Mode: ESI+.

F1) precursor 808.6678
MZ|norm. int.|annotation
82.073|74|
119.097|98|
121.903|82|
124.042|89|
191.986|92|
262.253|1000|C18H32N+
264.269|131|C18H34N+
406.384|95|
628.599|379|
Result: A weak lead: HexCer 42:3;O2, C48H89NO8, [M+H]+. (p = 0.56).

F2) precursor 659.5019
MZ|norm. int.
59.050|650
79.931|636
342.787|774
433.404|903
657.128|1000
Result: Composition C39H72KO5+; not identified further. Another ion of the same compound would help confirm this. Some main peaks are unassigned, so the spectrum may be mixed.

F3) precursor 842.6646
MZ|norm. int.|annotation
184.073|1000|C5H15NO4P+
842.667|32|C48H93NO8P+ precursor
Result: C48H93NO8P+; most likely C48H92NO8P as [M+H]+. No structure assigned. (p = 1.00).

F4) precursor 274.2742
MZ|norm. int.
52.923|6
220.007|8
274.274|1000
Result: Best ion formula, uncertain: C16H36NO2+. This scan alone may not settle the call.

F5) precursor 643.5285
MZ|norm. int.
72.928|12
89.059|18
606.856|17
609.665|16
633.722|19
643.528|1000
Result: Composition C39H72NaO5+; not identified further. Another ion of the same compound would help confirm this.

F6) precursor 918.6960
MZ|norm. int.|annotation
70.866|32|
98.842|45|
108.689|38|
134.317|36|
184.074|1000|C5H15NO4P+
279.953|39|
326.414|47|
784.464|42|
Result: Probably PC 46:6, C54H96NO8P, as [M+H]+. (p = 0.81).

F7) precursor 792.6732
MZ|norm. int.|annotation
59.050|22|
64.085|25|
97.121|24|
104.057|29|
252.268|45|C17H34N+
264.241|43|
264.269|1000|C18H34N+
264.296|47|
282.280|33|
491.105|32|
540.905|29|
614.616|41|
792.673|55|C48H90NO7+ precursor
Result: Probably HexCer 42:2;O2, C48H91NO8, as [M+H-H2O]+. (p = 0.79).

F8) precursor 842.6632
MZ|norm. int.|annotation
184.074|1000|C5H15NO4P+
842.663|31|C48H93NO8P+ precursor
Result: C48H93NO8P+; most likely C48H92NO8P as [M+H]+. No structure assigned. Likely class: Glycerophospholipids. (p = 1.00).

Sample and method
Organism: Homo sapiens
Acquired on: Thermo Q Exactive Orbitrap
Extract: butanol-methanol 1:1
Genotype: THEM6 knockout 2 (CRISPR)
Strain: 22Rv1
Material: prostate cancer cells
Run details: condition: 22rv1_T6_KO2; chromatography: Reversed phase; Acquity CSH C18 (100 x 2.1mm, 1.7um)
Study: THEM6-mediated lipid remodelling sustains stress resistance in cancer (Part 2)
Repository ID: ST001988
